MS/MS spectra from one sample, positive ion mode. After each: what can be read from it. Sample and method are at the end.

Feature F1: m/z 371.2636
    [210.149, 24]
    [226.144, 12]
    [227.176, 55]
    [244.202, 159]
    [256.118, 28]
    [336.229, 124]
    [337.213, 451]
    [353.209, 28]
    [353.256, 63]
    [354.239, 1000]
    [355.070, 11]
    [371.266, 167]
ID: [M+H]+ of C18H34N4O4; a weak lead is N'-[6-[(6-amino-6-oxohexanoyl)amino]hexyl]hexanediamide, NC(=O)CCCCC(=O)NCCCCCCNC(=O)CCCCC(N)=O or something close to it. (p = 0.50). Retention 1893 s.
Ranked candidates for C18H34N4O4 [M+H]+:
  N'-[6-[(6-amino-6-oxohexanoyl)amino]hexyl]hexanediamide, NC(=O)CCCCC(=O)NCCCCCCNC(=O)CCCCC(N)=O (0.39)
  something else (0.61)

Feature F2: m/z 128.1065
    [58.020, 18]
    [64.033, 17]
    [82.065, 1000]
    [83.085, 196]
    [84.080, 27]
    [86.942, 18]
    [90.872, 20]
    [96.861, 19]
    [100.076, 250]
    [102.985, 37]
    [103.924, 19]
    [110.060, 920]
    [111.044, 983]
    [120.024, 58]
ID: Composition C7H14NO+; not identified further. Much of the strong signal is not assigned to this ion. Retention 1896 s.

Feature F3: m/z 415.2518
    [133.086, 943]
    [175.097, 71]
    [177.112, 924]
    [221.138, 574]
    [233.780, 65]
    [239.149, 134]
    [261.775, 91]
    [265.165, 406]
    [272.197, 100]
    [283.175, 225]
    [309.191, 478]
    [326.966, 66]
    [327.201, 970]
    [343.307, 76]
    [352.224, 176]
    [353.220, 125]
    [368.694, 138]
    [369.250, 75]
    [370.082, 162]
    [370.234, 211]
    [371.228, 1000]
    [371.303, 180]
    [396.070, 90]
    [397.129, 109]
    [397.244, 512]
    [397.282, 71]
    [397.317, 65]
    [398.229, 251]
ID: Fragments: 397.244 C18H37O9+, 371.228 C16H35O9+, 327.201 C14H31O8+, 221.138 C10H21O5+, 177.112 C8H17O4+, 133.086 C6H13O3+. Likely Nonaethylene glycol, OCCOCCOCCOCCOCCOCCOCCOCCOCCO (C18H38O10, [M+H]+). Class: Organooxygen compounds. (p = 0.75). Retention 1899 s.
Ranked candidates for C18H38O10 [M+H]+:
  Nonaethylene glycol, OCCOCCOCCOCCOCCOCCOCCOCCOCCO (0.75)
  something else (0.25)

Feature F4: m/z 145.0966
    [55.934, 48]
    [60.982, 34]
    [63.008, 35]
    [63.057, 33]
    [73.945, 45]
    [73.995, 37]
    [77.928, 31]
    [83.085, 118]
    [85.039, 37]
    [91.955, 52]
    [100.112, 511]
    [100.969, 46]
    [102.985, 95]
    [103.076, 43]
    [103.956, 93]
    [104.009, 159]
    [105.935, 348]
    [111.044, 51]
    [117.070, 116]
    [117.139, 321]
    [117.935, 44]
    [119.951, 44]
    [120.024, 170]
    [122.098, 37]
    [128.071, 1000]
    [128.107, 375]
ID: Fragment formulas: 128.071 C6H10NO2+, 103.076 C5H11O2+. C6H13N2O2+; most likely C6H12N2O2 as [M+H]+. No structure assigned. Much of the strong signal is not assigned to this ion. Retention 1914 s.

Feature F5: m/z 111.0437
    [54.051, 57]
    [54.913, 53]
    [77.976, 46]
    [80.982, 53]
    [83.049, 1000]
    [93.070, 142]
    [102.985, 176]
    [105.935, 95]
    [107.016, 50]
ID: Ion formula probably C6H7O2+. This ion alone may not settle the call. (p = 0.83). Retention 1917 s.

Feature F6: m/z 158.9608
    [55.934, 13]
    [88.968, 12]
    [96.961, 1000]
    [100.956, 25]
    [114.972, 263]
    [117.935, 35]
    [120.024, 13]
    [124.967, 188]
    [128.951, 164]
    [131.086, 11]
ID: Likely inorganic or metal-containing ion. (p = 0.80). Retention 1919 s.

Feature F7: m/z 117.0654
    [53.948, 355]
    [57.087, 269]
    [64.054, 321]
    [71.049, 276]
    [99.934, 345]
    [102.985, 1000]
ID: Ion formula probably C4H9N2O2+. Much of the strong signal is not assigned to this ion. Retention 1923 s.

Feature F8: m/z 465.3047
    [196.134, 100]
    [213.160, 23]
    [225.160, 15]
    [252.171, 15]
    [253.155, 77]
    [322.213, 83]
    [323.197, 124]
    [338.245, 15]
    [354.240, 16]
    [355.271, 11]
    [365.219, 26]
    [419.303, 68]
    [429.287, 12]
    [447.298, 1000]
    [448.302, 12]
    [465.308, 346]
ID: Candidate ion formulas, none certain: C24H41N4O5+ 0.33. Retention 1926 s.

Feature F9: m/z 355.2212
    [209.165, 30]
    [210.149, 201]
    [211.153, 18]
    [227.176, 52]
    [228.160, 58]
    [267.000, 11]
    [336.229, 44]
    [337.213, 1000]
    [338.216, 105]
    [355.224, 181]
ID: Main product ions: 337.213 C18H29N2O4+, 210.149 C12H20NO2+. Ion formula probably C18H31N2O5+. (p = 0.81). Retention 1947 s.

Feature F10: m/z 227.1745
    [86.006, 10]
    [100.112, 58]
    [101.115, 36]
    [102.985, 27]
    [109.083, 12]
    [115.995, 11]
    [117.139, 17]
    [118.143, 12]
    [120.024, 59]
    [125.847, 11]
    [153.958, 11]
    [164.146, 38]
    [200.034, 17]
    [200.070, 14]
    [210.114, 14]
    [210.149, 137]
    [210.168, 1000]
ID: Ion formula probably C12H23N2O2+. This ion alone may not settle the call. Much of the strong signal is not assigned to this ion. Retention 1948 s.

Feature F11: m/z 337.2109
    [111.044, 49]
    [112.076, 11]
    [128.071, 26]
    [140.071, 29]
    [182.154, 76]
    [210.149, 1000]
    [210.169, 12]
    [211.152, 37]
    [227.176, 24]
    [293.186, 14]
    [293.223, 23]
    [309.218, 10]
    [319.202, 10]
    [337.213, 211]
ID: C18H29N2O4+; most likely C18H28N2O4 as [M+H]+. No structure assigned. (p = 0.74). Retention 1950 s.

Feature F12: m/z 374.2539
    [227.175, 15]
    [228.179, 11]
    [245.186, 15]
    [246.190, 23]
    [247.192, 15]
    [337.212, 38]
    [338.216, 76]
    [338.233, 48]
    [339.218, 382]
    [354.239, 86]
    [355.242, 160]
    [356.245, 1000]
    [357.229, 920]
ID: Candidate ion formulas, none certain: C19H36NO6+ 0.69. The first would be C19H35NO6 as [M+H]+. Losses from the precursor: NH3 to 357.229, H2O to 356.245, H2O + NH3 to 339.218. Retention 1952 s.

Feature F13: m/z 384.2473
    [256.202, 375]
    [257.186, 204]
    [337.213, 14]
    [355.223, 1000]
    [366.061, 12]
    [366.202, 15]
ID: Candidate ion formulas, none certain: C19H34N3O5+ 0.12. Retention 1960 s.

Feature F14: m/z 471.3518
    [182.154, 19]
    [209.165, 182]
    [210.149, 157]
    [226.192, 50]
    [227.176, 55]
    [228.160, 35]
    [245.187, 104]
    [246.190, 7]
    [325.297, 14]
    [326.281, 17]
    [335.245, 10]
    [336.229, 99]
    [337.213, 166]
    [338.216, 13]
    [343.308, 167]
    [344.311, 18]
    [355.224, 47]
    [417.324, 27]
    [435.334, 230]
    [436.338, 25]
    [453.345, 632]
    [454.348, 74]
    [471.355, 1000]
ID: Fragments: 453.345 C24H45N4O4+, 435.334 C24H43N4O3+, 343.308 C18H39N4O2+, 245.187 C12H25N2O3+, 210.149 C12H20NO2+, 209.165 C12H21N2O+. Likely NCCCCCCNC(=O)CCCCC(=O)NCCCCCCNC(=O)CCCCC(=O)O (C24H46N4O5, [M+H]+). Class: Fatty Acyls. (p = 0.75). Retention 1964 s.
Ranked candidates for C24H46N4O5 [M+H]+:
  NCCCCCCNC(=O)CCCCC(=O)NCCCCCCNC(=O)CCCCC(=O)O (0.75)
  something else (0.25)

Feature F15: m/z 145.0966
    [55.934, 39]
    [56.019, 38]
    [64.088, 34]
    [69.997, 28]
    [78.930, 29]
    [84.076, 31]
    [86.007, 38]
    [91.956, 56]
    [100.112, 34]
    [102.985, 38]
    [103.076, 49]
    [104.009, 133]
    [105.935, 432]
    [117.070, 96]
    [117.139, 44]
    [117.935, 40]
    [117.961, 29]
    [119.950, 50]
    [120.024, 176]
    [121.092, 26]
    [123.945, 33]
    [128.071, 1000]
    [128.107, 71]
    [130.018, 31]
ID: Fragment formulas: 128.071 C6H10NO2+, 103.076 C5H11O2+. C6H13N2O2+; most likely C6H12N2O2 as [M+H]+. No structure assigned. (p = 0.72). Retention 1974 s.
Ranked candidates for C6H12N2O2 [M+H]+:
  Adipamide, NC(=O)CCCCC(N)=O (0.15)
  3-methylpentanediamide, CC(CC(N)=O)CC(N)=O (0.03)
  something else (0.82)

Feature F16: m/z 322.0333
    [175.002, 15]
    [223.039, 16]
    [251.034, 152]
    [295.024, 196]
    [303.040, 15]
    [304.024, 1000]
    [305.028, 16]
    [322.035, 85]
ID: Candidate ion formulas, none certain: C9H12N3O8S+ 0.67. The first would be C9H11N3O8S as [M+H]+. If C9H12N3O8S+: peaks explained: 304.024 C9H10N3O7S+, 295.024 C8H11N2O8S+. Losses from the precursor: H2O to 304.024, HCN to 295.024. Retention 1975 s.

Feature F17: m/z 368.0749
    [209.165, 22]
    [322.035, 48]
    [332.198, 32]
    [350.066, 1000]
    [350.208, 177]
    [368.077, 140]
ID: Candidate ion formulas, none certain: C19H14NO7+ 0.71. The first would be C19H13NO7 as [M+H]+. Losses from the precursor: H2O to 350.066. Retention 1976 s.

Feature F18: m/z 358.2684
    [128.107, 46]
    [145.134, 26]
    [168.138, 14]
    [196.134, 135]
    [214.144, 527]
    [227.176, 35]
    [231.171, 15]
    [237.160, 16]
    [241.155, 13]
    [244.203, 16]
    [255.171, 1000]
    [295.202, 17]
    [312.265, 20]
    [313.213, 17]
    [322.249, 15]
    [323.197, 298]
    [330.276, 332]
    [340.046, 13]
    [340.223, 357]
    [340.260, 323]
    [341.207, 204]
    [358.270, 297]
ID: Peaks explained: 340.260 C18H34N3O3+, 330.276 C17H36N3O3+, 255.171 C13H23N2O3+, 214.144 C11H20NO3+. Ion formula probably C18H36N3O4+. (p = 0.63). Retention 1982 s.

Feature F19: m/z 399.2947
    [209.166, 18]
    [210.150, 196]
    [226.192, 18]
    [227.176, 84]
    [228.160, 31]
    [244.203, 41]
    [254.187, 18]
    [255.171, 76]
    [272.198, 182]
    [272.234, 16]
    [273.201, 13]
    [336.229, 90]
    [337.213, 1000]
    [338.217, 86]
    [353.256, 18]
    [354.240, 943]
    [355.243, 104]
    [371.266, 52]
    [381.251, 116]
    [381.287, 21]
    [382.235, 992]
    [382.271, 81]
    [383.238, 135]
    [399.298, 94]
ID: Ion formula probably C20H39N4O4+. Much of the strong signal is not assigned to this ion. Retention 1989 s.

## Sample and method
Source given for the study: environmental samples
Instrument: LTQ Orbitrap Velos Pro
Material: stream water
Treatment: DBNPA biocide
Setting: Alex Branch stream
Microcosm type: abiotic
Time: day 0
Health: hydraulic fracturing impacted
Project: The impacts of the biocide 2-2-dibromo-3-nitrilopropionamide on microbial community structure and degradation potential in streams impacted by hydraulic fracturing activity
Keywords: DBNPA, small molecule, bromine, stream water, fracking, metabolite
